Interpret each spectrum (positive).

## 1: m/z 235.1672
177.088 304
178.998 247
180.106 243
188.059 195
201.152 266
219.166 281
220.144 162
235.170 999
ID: Tentative composition C15H23O2+. This scan alone may not settle the call. Observed at 1.4 min.

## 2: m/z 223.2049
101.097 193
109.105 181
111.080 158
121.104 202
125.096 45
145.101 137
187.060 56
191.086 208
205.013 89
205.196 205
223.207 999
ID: Tentative composition C15H27O+. Observed at 0.8 min.

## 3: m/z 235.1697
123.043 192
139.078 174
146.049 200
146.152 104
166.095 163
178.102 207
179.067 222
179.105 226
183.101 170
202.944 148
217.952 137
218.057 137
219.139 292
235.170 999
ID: C15H23O2+; most likely C15H22O2 as [M+H]+. No structure assigned. Observed at 1.3 min.

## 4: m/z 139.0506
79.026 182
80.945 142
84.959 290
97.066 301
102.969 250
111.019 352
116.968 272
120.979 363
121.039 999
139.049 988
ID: C6H7N2O2+; most likely C6H6N2O2 as [M+H]+. No structure assigned. Observed at 0.8 min.

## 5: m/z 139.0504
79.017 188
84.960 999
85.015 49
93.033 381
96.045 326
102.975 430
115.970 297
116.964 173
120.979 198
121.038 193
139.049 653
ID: C6H7N2O2+; most likely C6H6N2O2 as [M+H]+. No structure assigned. Observed at 1.0 min.

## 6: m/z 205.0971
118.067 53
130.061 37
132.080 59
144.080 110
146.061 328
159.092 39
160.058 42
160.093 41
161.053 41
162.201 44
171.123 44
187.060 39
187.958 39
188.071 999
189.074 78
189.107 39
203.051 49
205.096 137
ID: Likely Tryptophan, NC(Cc1c[nH]c2ccccc12)C(=O)O (C11H12N2O2, [M+H]+). Class: Indoles and derivatives. This scan alone may not settle the call. (p = 0.87). Observed at 1.2 min.
Structure candidates for C11H12N2O2 [M+H]+, most likely first: Tryptophan, NC(Cc1c[nH]c2ccccc12)C(=O)O, p=0.87 | something else, p=0.13
Fragment ions: m/z 132.080 C9H10N+ from *Cc1c[nH]c2ccccc12 | m/z 144.080 C10H10N+ (loss of CH3NO2) | m/z 146.061 C9H8NO+ (loss of C2H5NO) | m/z 188.071 C11H10NO2+ (loss of NH3) | m/z 205.096 precursor

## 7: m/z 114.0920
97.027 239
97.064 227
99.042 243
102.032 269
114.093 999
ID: The ion is C6H12NO+. This scan alone may not settle the call. Observed at 1.5 min.

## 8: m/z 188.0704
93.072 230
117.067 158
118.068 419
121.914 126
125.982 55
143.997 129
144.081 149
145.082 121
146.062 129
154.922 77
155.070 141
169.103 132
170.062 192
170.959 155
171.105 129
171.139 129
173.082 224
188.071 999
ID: Tentative composition C11H10NO2+. Much of the strong signal is not assigned to this ion. Observed at 1.2 min.

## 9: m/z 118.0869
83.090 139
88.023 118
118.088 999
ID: The ion is C5H12NO2+. This scan alone may not settle the call. Observed at 1.5 min.

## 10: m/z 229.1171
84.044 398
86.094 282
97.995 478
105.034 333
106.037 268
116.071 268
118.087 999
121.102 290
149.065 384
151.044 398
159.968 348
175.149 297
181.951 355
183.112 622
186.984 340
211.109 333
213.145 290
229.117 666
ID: The ion is C10H17N2O4+. This scan alone may not settle the call. Observed at 1.3 min.

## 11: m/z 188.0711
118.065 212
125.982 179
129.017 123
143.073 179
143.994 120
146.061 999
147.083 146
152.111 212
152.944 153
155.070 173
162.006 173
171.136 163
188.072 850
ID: The ion is C11H10NO2+. Observed at 1.2 min.

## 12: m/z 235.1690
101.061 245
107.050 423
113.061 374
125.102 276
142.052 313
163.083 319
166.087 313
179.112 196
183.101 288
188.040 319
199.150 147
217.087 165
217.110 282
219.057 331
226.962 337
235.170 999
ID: Tentative composition C15H23O2+. Much of the strong signal is not assigned to this ion. Observed at 1.3 min.

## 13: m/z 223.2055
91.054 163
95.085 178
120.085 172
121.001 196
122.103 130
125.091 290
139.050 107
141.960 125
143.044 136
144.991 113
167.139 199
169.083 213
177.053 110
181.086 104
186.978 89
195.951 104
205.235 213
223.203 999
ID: The ion is C15H27O+. This scan alone may not settle the call. Much of the strong signal is not assigned to this ion. Observed at 1.0 min.

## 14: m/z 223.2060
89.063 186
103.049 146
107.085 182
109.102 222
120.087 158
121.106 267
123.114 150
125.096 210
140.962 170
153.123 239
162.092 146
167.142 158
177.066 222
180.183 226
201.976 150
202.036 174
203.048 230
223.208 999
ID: The ion is C15H27O+. Observed at 1.0 min.

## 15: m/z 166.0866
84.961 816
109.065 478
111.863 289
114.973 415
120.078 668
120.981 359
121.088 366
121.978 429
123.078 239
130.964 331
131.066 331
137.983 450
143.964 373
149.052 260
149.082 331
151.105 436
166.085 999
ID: The ion is C9H12NO2+. This scan alone may not settle the call. Much of the strong signal is not assigned to this ion. Observed at 0.9 min.

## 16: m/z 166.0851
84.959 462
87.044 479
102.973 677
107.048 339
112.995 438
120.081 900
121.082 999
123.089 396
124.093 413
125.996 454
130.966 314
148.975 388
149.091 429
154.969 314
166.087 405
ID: Tentative composition C9H12NO2+. This scan alone may not settle the call. Much of the strong signal is not assigned to this ion. Observed at 0.9 min.

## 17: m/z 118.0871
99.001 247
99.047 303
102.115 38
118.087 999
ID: Tentative composition C5H12NO2+. This scan alone may not settle the call. Observed at 1.5 min.

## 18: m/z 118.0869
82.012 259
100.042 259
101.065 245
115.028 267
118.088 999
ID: The ion is C5H12NO2+. This scan alone may not settle the call. Observed at 1.0 min.

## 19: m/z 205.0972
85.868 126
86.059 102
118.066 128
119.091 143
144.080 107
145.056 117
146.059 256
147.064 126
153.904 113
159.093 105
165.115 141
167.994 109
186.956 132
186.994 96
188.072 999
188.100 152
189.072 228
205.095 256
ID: C11H13N2O2+; most likely C11H12N2O2 as [M+H]+. No structure assigned. Observed at 1.1 min.

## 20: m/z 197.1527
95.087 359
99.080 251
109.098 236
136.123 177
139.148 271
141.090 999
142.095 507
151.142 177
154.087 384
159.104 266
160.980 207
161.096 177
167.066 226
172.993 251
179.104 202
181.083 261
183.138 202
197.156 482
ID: Tentative composition C12H21O2+. This scan alone may not settle the call. Much of the strong signal is not assigned to this ion. Observed at 0.8 min.

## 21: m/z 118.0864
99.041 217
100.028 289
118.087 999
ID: Tentative composition C5H12NO2+. This scan alone may not settle the call. Observed at 1.0 min.

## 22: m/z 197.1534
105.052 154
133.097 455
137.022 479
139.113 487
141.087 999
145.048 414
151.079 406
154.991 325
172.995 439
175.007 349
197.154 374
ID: Tentative composition C12H21O2+. Much of the strong signal is not assigned to this ion. Observed at 0.9 min.

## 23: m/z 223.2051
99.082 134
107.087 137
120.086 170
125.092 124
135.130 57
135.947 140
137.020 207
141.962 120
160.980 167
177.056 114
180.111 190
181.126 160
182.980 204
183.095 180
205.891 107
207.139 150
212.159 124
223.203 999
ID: The ion is C15H27O+. This scan alone may not settle the call. Much of the strong signal is not assigned to this ion. Observed at 1.0 min.

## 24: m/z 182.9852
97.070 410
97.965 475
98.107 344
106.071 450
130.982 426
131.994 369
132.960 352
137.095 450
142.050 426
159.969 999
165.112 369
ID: Reads as inorganic or metal-containing ion. This scan alone may not settle the call. (p = 0.78). Observed at 1.3 min.

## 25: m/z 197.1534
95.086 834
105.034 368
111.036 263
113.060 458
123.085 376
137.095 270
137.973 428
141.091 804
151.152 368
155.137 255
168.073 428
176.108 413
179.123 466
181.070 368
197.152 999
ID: Tentative composition C12H21O2+. Observed at 0.8 min.

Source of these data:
Source: Homo sapiens
MS platform: maXis
Study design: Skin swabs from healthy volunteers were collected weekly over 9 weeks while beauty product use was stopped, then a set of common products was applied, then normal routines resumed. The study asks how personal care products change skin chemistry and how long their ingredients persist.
This injection: treatment: common beauty products applied; clinical group: healthy; material: skin swab, Foot; method: C18 positive ESI, maXis Q-TOF; time: week 5.5
Dataset: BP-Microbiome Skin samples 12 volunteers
